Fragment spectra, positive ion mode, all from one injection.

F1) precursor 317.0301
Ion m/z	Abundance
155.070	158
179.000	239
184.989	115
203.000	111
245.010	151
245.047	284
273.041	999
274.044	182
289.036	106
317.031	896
Mass differences fit CO to 289.036, CO2 to 273.041, C5H8O4 to 184.989. No confident formula. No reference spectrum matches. Eluted at 2.4 min.

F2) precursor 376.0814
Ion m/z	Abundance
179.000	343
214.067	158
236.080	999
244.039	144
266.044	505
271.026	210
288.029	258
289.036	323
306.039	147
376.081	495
Mass differences fit C5H8O4 to 244.039. Candidate ion formulas, none certain: C13H18N3O8S+ (90% of fragment height). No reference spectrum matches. Eluted at 2.4 min.

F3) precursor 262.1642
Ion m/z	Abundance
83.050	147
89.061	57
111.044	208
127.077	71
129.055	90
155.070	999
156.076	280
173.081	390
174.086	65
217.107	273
Best ion formula, uncertain: C12H24NO5+. A better scan would help confirm this. Eluted at 2.4 min.

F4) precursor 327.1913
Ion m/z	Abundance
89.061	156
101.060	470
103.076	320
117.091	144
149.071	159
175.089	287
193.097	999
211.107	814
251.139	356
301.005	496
Fragments with one fitting formula: 101.060 C5H9O2+. No confident formula. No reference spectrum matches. Eluted at 2.3 min.

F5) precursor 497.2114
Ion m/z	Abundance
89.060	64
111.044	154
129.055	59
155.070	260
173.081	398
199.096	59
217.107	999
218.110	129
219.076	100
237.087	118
Reads as magnesium adduct ion (MgC17H37N4O9S+). (p = 0.82). Eluted at 2.4 min.

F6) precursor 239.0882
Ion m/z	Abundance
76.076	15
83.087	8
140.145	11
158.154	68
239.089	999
Ion formula C10H16NaO5+; adduct and structure open. This ion alone may not settle the call. Eluted at 2.4 min.

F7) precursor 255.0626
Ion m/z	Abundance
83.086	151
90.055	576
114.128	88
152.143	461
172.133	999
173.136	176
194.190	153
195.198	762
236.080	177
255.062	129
Ion formula C10H16KO5+; adduct and structure open. This ion alone may not settle the call. Some main peaks are unassigned, so the spectrum may be mixed. Eluted at 2.4 min.

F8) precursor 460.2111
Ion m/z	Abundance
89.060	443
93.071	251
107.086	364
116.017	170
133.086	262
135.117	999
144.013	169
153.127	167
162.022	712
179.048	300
Ion C20H34N3O7S+, likely [M+H]+ of C20H33N3O7S; structure open. Class: Carboxylic acids and derivatives. (p = 0.75). Eluted at 2.3 min.
Peaks:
  89.060 C4H9O2+
  107.086 C8H11+
  116.017 C4H6NOS+
  135.117 C10H15+
  144.013 CH6NO7+
  153.127 C10H17O+
  162.022 C5H8NO3S+
  179.048 C5H11N2O3S+

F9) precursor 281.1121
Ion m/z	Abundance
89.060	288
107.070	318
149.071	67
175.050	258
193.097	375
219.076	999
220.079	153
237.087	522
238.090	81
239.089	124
Fragments with one fitting formula: 107.070 C4H11O3+, 89.060 C4H9O2+. Candidate ion formulas, none certain: C13H17N2O5+ (72% of fragment height). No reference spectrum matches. Eluted at 2.4 min.

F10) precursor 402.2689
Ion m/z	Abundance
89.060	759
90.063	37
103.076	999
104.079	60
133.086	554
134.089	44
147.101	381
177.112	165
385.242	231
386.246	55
Likely COCCOCCOCCOCCOCCOCCOCCOCCO (C17H36O9, [M+NH4]+). (p = 0.77). Eluted at 2.4 min.
Structure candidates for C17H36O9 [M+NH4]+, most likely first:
  COCCOCCOCCOCCOCCOCCOCCOCCO, p=0.77
  something else, p=0.23
Peaks:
  89.060 C4H9O2+
  103.076 C5H11O2+
  147.101 C7H15O3+
  177.112 C8H17O4+
  385.242 C17H37O9+ (NH3 lost)

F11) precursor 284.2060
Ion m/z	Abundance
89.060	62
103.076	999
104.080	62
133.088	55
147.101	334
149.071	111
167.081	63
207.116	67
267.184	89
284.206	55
Likely 2,5,8,11,14,17-Hexaoxaoctadecane, COCCOCCOCCOCCOCCOC (C12H26O6, [M+NH4]+). (p = 0.81). Eluted at 2.3 min.
Structure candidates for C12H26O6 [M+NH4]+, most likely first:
  2,5,8,11,14,17-Hexaoxaoctadecane, COCCOCCOCCOCCOCCOC, p=0.81
  something else, p=0.19
Peaks:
  89.060 C4H9O2+
  103.076 C5H11O2+
  147.101 C7H15O3+
  284.206 precursor

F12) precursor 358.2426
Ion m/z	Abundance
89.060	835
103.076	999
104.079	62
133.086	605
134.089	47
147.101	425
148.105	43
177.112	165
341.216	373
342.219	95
Likely COCCOCCOCCOCCOCCOCCOCCO (C15H32O8, [M+NH4]+). Class: Organooxygen compounds. (p = 0.76). Eluted at 2.4 min.
Structure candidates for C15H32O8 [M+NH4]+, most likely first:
  COCCOCCOCCOCCOCCOCCOCCO, p=0.76
  something else, p=0.24
Peaks:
  89.060 C4H9O2+
  103.076 C5H11O2+
  147.101 C7H15O3+
  177.112 C8H17O4+
  341.216 C15H33O8+ (NH3 lost)

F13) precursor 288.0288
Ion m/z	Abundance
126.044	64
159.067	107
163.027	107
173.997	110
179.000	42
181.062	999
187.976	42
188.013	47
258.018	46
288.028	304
Candidate ion formulas, none certain: C9H10N3O6S+ (81% of fragment height). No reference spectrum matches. Eluted at 2.4 min.

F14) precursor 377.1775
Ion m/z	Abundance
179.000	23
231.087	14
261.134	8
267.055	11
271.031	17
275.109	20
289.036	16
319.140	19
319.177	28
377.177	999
Best ion formula, uncertain: C15H30NaO9+. This ion alone may not settle the call. Eluted at 2.3 min.

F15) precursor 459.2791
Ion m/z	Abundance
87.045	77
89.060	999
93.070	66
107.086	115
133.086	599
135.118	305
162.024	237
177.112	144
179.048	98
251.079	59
Tentatively decaethylene glycol, OCCOCCOCCOCCOCCOCCOCCOCCOCCOCCO (C20H42O11, [M+H]+). Class: Organooxygen compounds. (p = 0.69). Eluted at 2.4 min.
Structure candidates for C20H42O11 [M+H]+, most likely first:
  decaethylene glycol, OCCOCCOCCOCCOCCOCCOCCOCCOCCOCCO, p=0.69
  something else, p=0.31
Peaks:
  87.045 C4H7O2+
  89.060 C4H9O2+
  93.070 C7H9+
  107.086 C8H11+
  177.112 C8H17O4+

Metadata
Source: Homo sapiens
Mass spectrometer: Q Exactive
Study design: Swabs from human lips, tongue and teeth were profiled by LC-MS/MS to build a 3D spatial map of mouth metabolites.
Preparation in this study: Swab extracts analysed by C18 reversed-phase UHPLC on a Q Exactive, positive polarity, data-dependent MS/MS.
Material: mouth swab
Method: C18 RP-UHPLC, Q Exactive, positive mode
Title: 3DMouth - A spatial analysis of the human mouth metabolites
